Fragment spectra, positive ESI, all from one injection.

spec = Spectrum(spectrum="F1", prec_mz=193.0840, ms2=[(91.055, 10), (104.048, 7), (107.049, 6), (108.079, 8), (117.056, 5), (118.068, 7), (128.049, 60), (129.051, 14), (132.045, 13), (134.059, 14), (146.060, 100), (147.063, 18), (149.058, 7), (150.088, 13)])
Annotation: No confident formula. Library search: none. Elutes at 147 s.

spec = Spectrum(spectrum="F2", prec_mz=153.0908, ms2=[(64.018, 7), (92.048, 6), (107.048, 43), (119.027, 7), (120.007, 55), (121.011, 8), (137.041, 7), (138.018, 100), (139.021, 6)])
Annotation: Likely formula C9H12O2 ([M+H]+, ion C9H13O2+). Some main peaks are unassigned, so the spectrum may be mixed. Elutes at 36 s.

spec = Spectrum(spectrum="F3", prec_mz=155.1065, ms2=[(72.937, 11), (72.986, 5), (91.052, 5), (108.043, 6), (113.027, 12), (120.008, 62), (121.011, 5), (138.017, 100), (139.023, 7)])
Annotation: Best ion formula, uncertain: C9H15O2+. Some main peaks are unassigned, so the spectrum may be mixed. Elutes at 34 s.

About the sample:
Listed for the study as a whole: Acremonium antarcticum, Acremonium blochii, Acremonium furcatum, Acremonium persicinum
Acquired on: impact HD
Preparation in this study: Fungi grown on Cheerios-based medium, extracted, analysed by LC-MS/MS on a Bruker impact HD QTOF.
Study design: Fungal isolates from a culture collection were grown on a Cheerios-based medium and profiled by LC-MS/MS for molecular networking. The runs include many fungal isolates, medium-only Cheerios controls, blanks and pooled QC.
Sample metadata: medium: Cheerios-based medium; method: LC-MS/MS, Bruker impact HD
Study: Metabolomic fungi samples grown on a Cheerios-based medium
